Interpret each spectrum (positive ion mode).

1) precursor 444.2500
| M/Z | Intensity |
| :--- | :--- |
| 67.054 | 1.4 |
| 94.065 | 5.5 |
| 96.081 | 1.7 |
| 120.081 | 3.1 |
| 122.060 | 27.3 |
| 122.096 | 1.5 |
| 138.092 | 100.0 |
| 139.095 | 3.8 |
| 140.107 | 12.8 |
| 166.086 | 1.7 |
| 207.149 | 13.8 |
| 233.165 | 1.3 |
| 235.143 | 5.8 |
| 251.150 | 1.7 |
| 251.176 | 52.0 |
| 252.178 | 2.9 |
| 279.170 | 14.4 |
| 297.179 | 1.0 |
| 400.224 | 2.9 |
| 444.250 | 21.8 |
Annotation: Small ions: 140.107 C8H14NO+, 138.092 C8H12NO+, 122.060 C7H8NO+, 94.065 C6H8N+. Ranked ion formulas (unconfirmed): C24H34N3O5+ (89% of fragment height). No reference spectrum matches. tR 4.7 min.

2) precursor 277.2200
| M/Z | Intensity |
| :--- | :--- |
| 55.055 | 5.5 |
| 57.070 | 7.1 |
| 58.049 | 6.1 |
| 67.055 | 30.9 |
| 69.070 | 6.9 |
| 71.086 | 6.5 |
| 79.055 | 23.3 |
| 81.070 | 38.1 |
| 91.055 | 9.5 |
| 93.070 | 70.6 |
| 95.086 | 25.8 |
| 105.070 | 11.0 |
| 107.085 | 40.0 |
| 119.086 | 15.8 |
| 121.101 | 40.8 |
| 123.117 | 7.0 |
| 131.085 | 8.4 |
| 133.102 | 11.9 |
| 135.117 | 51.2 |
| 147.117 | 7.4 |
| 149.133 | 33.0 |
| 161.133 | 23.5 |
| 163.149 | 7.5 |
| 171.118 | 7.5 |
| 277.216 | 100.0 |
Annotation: Small ions: 71.086 C5H11+, 69.070 C5H9+, 67.055 C5H7+, 57.070 C4H9+, 55.055 C4H7+. No formula scored well. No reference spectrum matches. tR 4.1 min.

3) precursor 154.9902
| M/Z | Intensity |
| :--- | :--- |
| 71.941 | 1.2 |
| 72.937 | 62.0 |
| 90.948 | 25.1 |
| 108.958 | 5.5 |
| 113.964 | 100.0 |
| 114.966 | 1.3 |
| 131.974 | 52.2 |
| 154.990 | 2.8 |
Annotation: Reads as inorganic or metal-containing ion. tR 4.8 min.

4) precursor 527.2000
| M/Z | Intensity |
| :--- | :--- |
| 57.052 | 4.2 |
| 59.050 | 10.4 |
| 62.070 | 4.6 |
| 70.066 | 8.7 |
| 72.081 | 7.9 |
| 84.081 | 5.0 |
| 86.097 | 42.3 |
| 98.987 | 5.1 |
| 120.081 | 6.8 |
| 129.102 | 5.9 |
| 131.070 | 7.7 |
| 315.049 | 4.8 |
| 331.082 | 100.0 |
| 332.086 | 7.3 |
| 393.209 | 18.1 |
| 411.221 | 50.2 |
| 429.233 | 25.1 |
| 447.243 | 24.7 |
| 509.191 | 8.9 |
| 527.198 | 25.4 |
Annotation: Mass differences fit SO3 to 447.243. Small ions: 120.081 C8H10N+, 86.097 C5H12N+, 84.081 C5H10N+, 72.081 C4H10N+, 70.066 C4H8N+, 59.050 C3H7O+. Possible markers: 86.097 (leucine or isoleucine immonium). No formula scored well. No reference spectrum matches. tR 4.4 min.

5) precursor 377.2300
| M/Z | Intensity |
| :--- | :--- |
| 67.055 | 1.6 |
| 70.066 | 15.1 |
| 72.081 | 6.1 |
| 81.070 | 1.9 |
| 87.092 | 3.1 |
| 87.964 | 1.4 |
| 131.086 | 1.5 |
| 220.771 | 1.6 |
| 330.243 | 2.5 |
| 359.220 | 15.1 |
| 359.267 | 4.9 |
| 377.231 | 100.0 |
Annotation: Mass differences fit H2O to 359.220. Small ions: 131.086 C10H11+, 87.092 C4H11N2+, 81.070 C6H9+, 72.081 C4H10N+, 70.066 C4H8N+, 67.055 C5H7+. Possible markers: 70.066 (proline immonium). Ranked ion formulas (unconfirmed): C18H29N6O3+ (72% of fragment height). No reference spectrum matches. tR 4.4 min.

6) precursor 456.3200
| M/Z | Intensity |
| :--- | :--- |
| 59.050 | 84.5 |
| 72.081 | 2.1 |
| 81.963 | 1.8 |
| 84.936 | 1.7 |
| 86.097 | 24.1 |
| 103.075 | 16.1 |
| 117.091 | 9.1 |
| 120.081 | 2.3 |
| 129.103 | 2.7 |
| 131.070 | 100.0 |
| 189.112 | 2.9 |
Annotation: Small ions: 131.070 C6H11O3+, 103.075 C5H11O2+, 86.097 C5H12N+, 59.050 C3H7O+. Possible markers: 86.097 (leucine or isoleucine immonium). No formula scored well. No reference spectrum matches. tR 4.3 min.

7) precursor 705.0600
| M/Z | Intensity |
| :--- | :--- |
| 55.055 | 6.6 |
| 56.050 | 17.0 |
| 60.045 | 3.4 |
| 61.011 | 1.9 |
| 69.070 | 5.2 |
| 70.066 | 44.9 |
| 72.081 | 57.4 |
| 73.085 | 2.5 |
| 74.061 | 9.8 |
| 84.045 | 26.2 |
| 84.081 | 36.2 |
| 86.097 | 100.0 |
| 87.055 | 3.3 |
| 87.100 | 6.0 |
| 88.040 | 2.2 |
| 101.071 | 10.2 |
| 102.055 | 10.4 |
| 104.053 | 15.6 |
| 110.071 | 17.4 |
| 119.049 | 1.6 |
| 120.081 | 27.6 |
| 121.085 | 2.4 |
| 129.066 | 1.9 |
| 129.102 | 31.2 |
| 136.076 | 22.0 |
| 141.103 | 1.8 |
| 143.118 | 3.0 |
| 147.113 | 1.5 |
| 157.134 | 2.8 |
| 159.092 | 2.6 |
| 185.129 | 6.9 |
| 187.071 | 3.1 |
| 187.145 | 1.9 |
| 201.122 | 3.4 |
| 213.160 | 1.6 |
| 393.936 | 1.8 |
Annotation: Small ions: 136.076 C8H10NO+, 129.102 C6H13N2O+, 120.081 C8H10N+, 110.071 C5H8N3+, 102.055 C4H8NO2+, 101.071 C4H9N2O+, 86.097 C5H12N+, 84.081 C5H10N+, 84.045 C4H6NO+, 74.061 C3H8NO+, 72.081 C4H10N+, 70.066 C4H8N+, 69.070 C5H9+, 56.050 C3H6N+, 55.055 C4H7+. Possible markers: 136.076 (tyrosine immonium), 120.081 (phenylalanine immonium), 110.071 (histidine immonium). No formula scored well. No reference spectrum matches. tR 4.7 min.

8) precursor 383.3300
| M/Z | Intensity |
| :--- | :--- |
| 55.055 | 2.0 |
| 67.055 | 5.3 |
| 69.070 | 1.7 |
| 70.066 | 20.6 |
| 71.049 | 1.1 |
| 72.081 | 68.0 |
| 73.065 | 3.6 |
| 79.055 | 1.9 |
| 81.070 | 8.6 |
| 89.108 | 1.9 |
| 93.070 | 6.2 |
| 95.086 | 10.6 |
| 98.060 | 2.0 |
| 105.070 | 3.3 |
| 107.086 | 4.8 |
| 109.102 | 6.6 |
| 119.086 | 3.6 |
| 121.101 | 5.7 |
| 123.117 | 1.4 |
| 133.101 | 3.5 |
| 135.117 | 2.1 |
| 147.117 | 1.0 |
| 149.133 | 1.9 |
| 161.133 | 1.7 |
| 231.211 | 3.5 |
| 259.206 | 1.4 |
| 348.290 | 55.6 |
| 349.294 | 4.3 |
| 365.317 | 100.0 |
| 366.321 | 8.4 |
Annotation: Small ions: 121.101 C9H13+, 109.102 C8H13+, 95.086 C7H11+, 93.070 C7H9+, 81.070 C6H9+, 72.081 C4H10N+, 70.066 C4H8N+, 67.055 C5H7+. Possible markers: 70.066 (proline immonium). No formula scored well. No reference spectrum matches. tR 4.6 min.

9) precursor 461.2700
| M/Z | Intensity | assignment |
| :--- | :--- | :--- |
| 70.066 | 1.6 |  |
| 72.081 | 2.1 |  |
| 86.096 | 4.1 |  |
| 109.101 | 1.0 |  |
| 116.117 | 1.2 |  |
| 120.081 | 1.5 |  |
| 121.101 | 1.6 |  |
| 126.022 | 14.0 |  |
| 133.101 | 1.3 |  |
| 146.928 | 1.4 |  |
| 147.117 | 1.6 |  |
| 157.101 | 1.5 |  |
| 159.117 | 1.8 |  |
| 185.132 | 1.8 |  |
| 187.147 | 1.1 |  |
| 208.064 | 2.1 |  |
| 209.133 | 5.8 | C16H17+ |
| 211.150 | 1.5 |  |
| 213.166 | 1.2 |  |
| 225.164 | 1.3 |  |
| 227.143 | 6.1 | C16H19O+ |
| 227.179 | 2.0 |  |
| 319.242 | 7.0 |  |
| 337.255 | 10.0 |  |
| 371.168 | 1.2 |  |
| 389.251 | 100.0 | C18H38NaO7+ loss of C3H4O2 |
| 390.256 | 9.7 |  |
| 461.273 | 94.4 | C21H42NaO9+ precursor |
Annotation: Ion C21H42NaO9+, likely [M+Na]+ of C21H42O9; structure open. A better scan would help confirm this. tR 4.2 min.
Possible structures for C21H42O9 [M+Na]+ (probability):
CCCCCCOCCOCCOCCOCCOCCOCCOCCC(=O)O 31%
CC(O)COC(C)COC(C)COC(C)COC(C)COC(C)COCCC(=O)O 14%
none of these 55%

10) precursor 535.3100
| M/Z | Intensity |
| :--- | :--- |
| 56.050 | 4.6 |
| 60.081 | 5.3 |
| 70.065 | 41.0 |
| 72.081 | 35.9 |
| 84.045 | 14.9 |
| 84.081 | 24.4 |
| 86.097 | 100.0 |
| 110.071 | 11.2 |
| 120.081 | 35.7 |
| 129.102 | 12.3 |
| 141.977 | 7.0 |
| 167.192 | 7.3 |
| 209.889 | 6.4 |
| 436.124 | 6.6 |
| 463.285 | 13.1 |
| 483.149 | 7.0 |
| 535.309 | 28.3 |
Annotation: Small ions: 120.081 C8H10N+, 110.071 C5H8N3+, 86.097 C5H12N+, 84.081 C5H10N+, 84.045 C4H6NO+, 72.081 C4H10N+, 70.065 C4H8N+, 60.081 C3H10N+. Possible markers: 120.081 (phenylalanine immonium), 86.097 (leucine or isoleucine immonium), 84.081 (lysine or pipecolate immonium). No formula scored well. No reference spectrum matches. tR 4.1 min.

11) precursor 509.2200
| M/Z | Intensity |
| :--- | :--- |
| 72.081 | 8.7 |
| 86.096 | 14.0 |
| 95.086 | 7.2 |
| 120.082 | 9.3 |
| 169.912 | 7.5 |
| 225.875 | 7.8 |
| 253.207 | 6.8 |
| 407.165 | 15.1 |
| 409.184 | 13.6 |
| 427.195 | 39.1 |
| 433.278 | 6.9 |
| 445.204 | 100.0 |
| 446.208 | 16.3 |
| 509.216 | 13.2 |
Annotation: Mass differences fit CH2O2 + H2O to 445.204. Small ions: 120.082 C8H10N+, 95.086 C7H11+, 86.096 C5H12N+, 72.081 C4H10N+. No formula scored well. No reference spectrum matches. tR 4.6 min.

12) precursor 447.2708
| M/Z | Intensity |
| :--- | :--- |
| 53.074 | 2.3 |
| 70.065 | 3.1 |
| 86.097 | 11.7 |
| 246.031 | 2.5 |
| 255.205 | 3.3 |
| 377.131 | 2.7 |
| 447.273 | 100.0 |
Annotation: Small ions: 86.097 C5H12N+, 70.065 C4H8N+. Possible markers: 86.097 (leucine or isoleucine immonium), 70.065 (proline immonium). No formula scored well. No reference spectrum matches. tR 4.3 min.

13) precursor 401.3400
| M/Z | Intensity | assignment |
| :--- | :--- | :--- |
| 60.918 | 3.5 |  |
| 70.065 | 10.5 | C4H8N+ |
| 72.081 | 70.1 | C4H10N+ |
| 73.065 | 6.7 | C4H9O+ |
| 73.084 | 4.3 |  |
| 81.070 | 6.8 | C6H9+ |
| 83.007 | 3.7 |  |
| 85.867 | 3.7 |  |
| 86.097 | 7.4 | C5H12N+ |
| 93.070 | 5.5 | C7H9+ |
| 95.086 | 7.0 | C7H11+ |
| 177.163 | 4.0 | C13H21+ |
| 189.111 | 4.7 |  |
| 290.120 | 4.7 |  |
| 348.291 | 6.1 | C22H38NO2+ loss of 2 H2O + NH3 |
| 365.318 | 10.1 | C22H41N2O2+ loss of 2 H2O |
| 366.300 | 30.5 | C22H40NO3+ loss of H2O + NH3 |
| 383.327 | 28.2 | C22H43N2O3+ loss of H2O |
| 401.339 | 100.0 | C22H45N2O4+ precursor |
Annotation: Ion C22H45N2O4+, likely [M+H]+ of C22H44N2O4; structure open. tR 4.2 min.

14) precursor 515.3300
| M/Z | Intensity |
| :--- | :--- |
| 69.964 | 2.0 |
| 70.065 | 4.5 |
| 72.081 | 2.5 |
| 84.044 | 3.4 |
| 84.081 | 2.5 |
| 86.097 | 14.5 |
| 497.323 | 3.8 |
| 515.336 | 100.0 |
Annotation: Small ions: 86.097 C5H12N+, 84.081 C5H10N+, 84.044 C4H6NO+, 72.081 C4H10N+, 70.065 C4H8N+. Possible markers: 86.097 (leucine or isoleucine immonium), 84.081 (lysine or pipecolate immonium), 84.044 (glutamate or glutamine fragment). No formula scored well. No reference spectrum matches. tR 4.4 min.

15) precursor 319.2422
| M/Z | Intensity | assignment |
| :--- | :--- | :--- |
| 67.054 | 4.0 | C5H7+ |
| 81.070 | 6.7 | C6H9+ |
| 95.086 | 6.4 | C7H11+ |
| 105.070 | 3.6 | C8H9+ |
| 107.086 | 5.0 | C8H11+ |
| 109.101 | 4.9 | C8H13+ |
| 119.086 | 4.0 | C9H11+ |
| 121.101 | 4.8 | C9H13+ |
| 123.117 | 1.9 | C9H15+ |
| 131.085 | 5.5 | C10H11+ |
| 135.117 | 3.8 | C10H15+ |
| 143.086 | 2.2 | C11H11+ |
| 145.101 | 3.9 | C11H13+ |
| 147.116 | 3.4 | C11H15+ |
| 155.086 | 1.9 | C12H11+ |
| 157.102 | 5.1 | C12H13+ |
| 159.117 | 13.6 | C12H15+ |
| 169.101 | 3.9 | C13H13+ |
| 171.117 | 4.1 | C13H15+ |
| 173.132 | 4.4 | C13H17+ |
| 181.101 | 3.5 | C14H13+ |
| 183.117 | 2.0 | C14H15+ |
| 185.133 | 6.8 | C14H17+ |
| 195.117 | 2.2 | C15H15+ |
| 197.133 | 4.4 | C15H17+ |
| 209.133 | 13.7 | C16H17+ |
| 211.148 | 11.4 | C16H19+ |
| 223.149 | 17.5 | C17H19+ loss of C7H12 |
| 225.164 | 4.0 | C17H21+ loss of C7H10 |
| 235.149 | 4.1 | C18H19+ loss of C6H12 |
| 237.164 | 8.0 | C18H21+ loss of C6H10 |
| 249.164 | 6.3 | C19H21+ loss of C5H10 |
| 251.181 | 2.0 | C19H23+ loss of C5H8 |
| 263.180 | 11.3 | C20H23+ loss of C4H8 |
| 277.195 | 4.0 | C21H25+ loss of C3H6 |
| 319.242 | 100.0 | C24H31+ precursor |
Annotation: Tentative composition C24H31+. A better scan would help confirm this. tR 4.5 min.

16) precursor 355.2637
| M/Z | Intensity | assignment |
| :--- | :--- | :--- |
| 67.055 | 4.3 | C5H7+ |
| 79.055 | 2.8 | C6H7+ |
| 81.070 | 14.4 | C6H9+ |
| 93.070 | 5.5 | C7H9+ |
| 95.086 | 17.3 | C7H11+ |
| 102.075 | 3.0 |  |
| 105.070 | 7.3 | C8H9+ |
| 107.086 | 12.6 | C8H11+ |
| 109.101 | 7.8 | C8H13+ |
| 119.086 | 7.3 | C9H11+ |
| 121.101 | 6.2 | C9H13+ |
| 130.073 | 3.0 |  |
| 131.086 | 7.9 | C10H11+ |
| 133.101 | 14.7 | C10H13+ |
| 135.117 | 6.0 | C10H15+ |
| 145.101 | 13.6 | C11H13+ |
| 147.117 | 6.2 | C11H15+ |
| 157.101 | 3.8 | C12H13+ |
| 159.117 | 12.2 | C12H15+ |
| 161.133 | 7.5 | C12H17+ |
| 171.118 | 5.0 | C13H15+ |
| 173.133 | 5.4 | C13H17+ |
| 185.132 | 5.7 | C14H17+ |
| 199.148 | 6.4 | C15H19+ |
| 213.164 | 12.7 | C16H21+ |
| 227.180 | 6.5 | C17H23+ |
| 245.154 | 3.7 | C16H21O2+ |
| 259.119 | 15.0 |  |
| 305.069 | 7.7 |  |
| 306.076 | 3.5 |  |
| 337.252 | 6.3 | C24H33O+ loss of H2O |
| 355.264 | 100.0 | C24H35O2+ precursor |
Annotation: Tentative composition C24H35O2+. tR 4.1 min.

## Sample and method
Organism or sample type: Mus musculus
Mass spectrometer: Q Exactive
Sample metadata: method: reverse phase C18, positive ESI, Q Exactive; extract: methanol-water (1:1)
Dataset: ABX 3D Mouse Plates 1-16
